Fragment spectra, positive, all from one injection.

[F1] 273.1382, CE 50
  74.0993 [54]
  180.0807 [100] C13H10N+ (C6H7N lost)
  245.3005 [43]
  273.1398 [55] C19H17N2+ precursor
ID: Likely formula C19H16N2 ([M+H]+, ion C19H17N2+). A better scan would help confirm this. (p = 0.82) The spectrum may be mixed. Eluted at 1063 s.
Candidates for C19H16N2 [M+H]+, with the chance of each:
  9-(2-pyridin-2-ylethyl)carbazole, c1ccc(CCn2c3ccccc3c3ccccc32)nc1 (27%)
  9-(2-pyridin-4-ylethyl)carbazole, c1ccc2c(c1)c1ccccc1n2CCc1ccncc1 (16%)
  3-(carbazol-9-ylmethyl)aniline, Nc1cccc(Cn2c3ccccc3c3ccccc32)c1 (5%)
  something else (52%)

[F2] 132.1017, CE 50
  44.0495 [9] C2H6N+ (C4H8O2 lost)
  69.0700 [12] C5H9+ (CH5NO2 lost)
  86.0963 [100] C5H12N+ (CH2O2 lost)
  98.9119 [5]
  107.1219 [5]
ID: Likely formula C6H13NO2 ([M+H]+, ion C6H14NO2+). Likely class: Carboxylic acids and derivatives. (p = 0.76). Eluted at 1060 s.
Candidates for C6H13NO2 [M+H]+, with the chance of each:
  Isoleucine, CCC(C)C(N)C(=O)O (26%)
  Leucine, CC(C)CC(N)C(=O)O (5%)
  something else (69%)

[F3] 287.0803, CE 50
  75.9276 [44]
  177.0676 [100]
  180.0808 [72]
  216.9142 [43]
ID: Tentative composition C9H21O6P2+. A better scan would help confirm this. Much of the strong signal is not assigned to this ion. Eluted at 1062 s.

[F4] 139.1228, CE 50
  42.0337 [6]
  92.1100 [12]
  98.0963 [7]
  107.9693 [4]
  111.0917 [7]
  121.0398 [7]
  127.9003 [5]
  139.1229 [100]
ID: Ion formula C8H15N2+; adduct and structure open. Eluted at 1061 s.

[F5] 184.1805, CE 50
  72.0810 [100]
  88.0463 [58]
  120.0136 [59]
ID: Ion formula C10H22N3+; adduct and structure open. A better scan would help confirm this. Eluted at 1061 s.

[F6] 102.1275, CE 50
  40.0140 [7]
  58.0655 [7] C3H8N+ (C3H8 lost)
  74.0965 [9] C4H12N+ (C2H4 lost)
  102.1277 [100] C6H16N+ precursor
ID: Likely formula C6H15N ([M+H]+, ion C6H16N+). Likely class: Organonitrogen compounds. (p = 0.73). Eluted at 1064 s.
Candidates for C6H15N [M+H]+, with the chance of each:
  Triethylamine, CCN(CC)CC (30%)
  hexylamine, CCCCCCN (15%)
  methanidyl(pentan-2-yl)azanium, [CH2-][NH2+]C(C)CCC (5%)
  something else (50%)

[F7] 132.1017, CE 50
  42.9765 [5]
  44.0495 [15] C2H6N+ (C4H8O2 lost)
  69.0701 [9] C5H9+ (CH5NO2 lost)
  86.0963 [100] C5H12N+ (CH2O2 lost)
  132.0993 [5]
ID: [M+H]+ of C6H13NO2; probably Leucine, CC(C)CC(N)C(=O)O or a near isomer. Likely class: Carboxylic acids and derivatives. (p = 0.82). Eluted at 1064 s.
Candidates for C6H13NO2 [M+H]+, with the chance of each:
  Leucine, CC(C)CC(N)C(=O)O (82%)
  something else (18%)

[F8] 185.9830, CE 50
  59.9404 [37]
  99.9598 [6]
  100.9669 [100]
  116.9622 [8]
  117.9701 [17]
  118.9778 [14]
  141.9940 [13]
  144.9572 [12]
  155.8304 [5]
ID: Reads as inorganic or metal-containing ion. (p = 0.80). Eluted at 1063 s.

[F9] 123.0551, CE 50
  76.0941 [9]
  80.0493 [24] C5H6N+ (HNCO lost)
  96.0438 [5] C5H6NO+ (HCN lost)
  123.0552 [100] C6H7N2O+ precursor
ID: Likely formula C6H6N2O ([M+H]+, ion C6H7N2O+). (p = 0.73). Eluted at 1062 s.
Candidates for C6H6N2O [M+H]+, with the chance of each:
  Nicotinamide, NC(=O)c1cccnc1 (32%)
  Isonicotinamide, NC(=O)c1ccncc1 (10%)
  something else (58%)

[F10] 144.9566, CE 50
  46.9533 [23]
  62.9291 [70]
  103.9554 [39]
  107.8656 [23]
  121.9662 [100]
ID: Reads as inorganic or metal-containing ion. A better scan would help confirm this. (p = 0.78). Eluted at 1060 s.

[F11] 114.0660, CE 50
  44.0494 [100] C2H6N+ (C2H2N2O lost)
  70.0652 [20]
  72.0810 [36]
  86.0605 [13]
  86.0713 [10] C3H8N3+ (CO lost)
  114.0665 [98] C4H8N3O+ precursor
ID: [M+H]+ of C4H7N3O, probably Creatinine, CN1CC(=O)NC1=N. Likely class: Carboxylic acids and derivatives. (p = 0.87) The spectrum may be mixed. Eluted at 1062 s.
Candidates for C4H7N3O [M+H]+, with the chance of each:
  Creatinine, CN1CC(=O)NC1=N (87%)
  something else (13%)

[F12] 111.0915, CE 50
  42.0338 [1] C2H4N+ (C4H7N lost)
  70.0651 [19] C4H8N+ (C2H3N lost)
  111.0916 [100] C6H11N2+ precursor
ID: Ion formula C6H11N2+; adduct and structure open. A better scan would help confirm this. (p = 0.97). Eluted at 1061 s.

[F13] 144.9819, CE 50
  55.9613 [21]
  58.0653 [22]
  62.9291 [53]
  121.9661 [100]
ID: Reads as inorganic or metal-containing ion. (p = 0.65) The spectrum may be mixed. Eluted at 1063 s.

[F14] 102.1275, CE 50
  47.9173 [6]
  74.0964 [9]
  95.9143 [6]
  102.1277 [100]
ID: Likely formula C6H15N ([M+H]+, ion C6H16N+). Eluted at 1060 s.

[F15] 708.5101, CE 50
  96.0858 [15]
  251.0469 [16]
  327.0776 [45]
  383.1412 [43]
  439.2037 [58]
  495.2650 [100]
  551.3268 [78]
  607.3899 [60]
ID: Tentative formulas, best first: C44H71NO4P+ (93% of fragment height). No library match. Eluted at 1063 s.

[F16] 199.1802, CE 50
  74.0963 [100] C4H12N+
  95.0642 [23]
  100.0756 [25] C5H10NO+ (C6H13N lost)
  107.9709 [22]
ID: Tentative composition C11H23N2O+. Likely class: Organic carbonic acids and derivatives. (p = 0.78). Eluted at 1060 s.
Candidates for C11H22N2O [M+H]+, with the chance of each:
  3-cyclohexyl-1,1-diethylurea, CCN(CC)C(=O)NC1CCCCC1 (26%)
  something else (74%)

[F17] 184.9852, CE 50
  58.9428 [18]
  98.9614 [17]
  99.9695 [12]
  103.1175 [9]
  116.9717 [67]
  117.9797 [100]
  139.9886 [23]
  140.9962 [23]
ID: Reads as inorganic or metal-containing ion. (p = 0.80). Eluted at 1061 s.

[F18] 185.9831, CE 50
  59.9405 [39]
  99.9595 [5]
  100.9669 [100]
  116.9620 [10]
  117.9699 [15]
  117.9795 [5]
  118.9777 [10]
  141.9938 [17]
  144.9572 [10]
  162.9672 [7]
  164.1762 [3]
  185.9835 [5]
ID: Reads as inorganic or metal-containing ion. (p = 0.80). Eluted at 1059 s.

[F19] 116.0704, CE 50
  44.0495 [13] C2H6N+ (C3H4O2 lost)
  70.0651 [100] C4H8N+ (CH2O2 lost)
  72.0807 [45] C4H10N+ (CO2 lost)
  73.0842 [18]
  98.0964 [32]
  116.0702 [31] C5H10NO2+ precursor
ID: Likely formula C5H9NO2 ([M+H]+, ion C5H10NO2+). Likely class: Carboxylic acids and derivatives. (p = 0.88) The spectrum may be mixed. Eluted at 1060 s.
Candidates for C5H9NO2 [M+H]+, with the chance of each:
  Proline, O=C(O)C1CCCN1 (32%)
  3-amino-4-methyloxolan-2-one, CC1COC(=O)C1N (4%)
  3-amino-4,4-dimethyloxetan-2-one, CC1(C)OC(=O)C1N (3%)
  something else (61%)

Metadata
Mass spectrometer: Thermo Orbitrap Exploris 240
Run details: run type: blank
Title: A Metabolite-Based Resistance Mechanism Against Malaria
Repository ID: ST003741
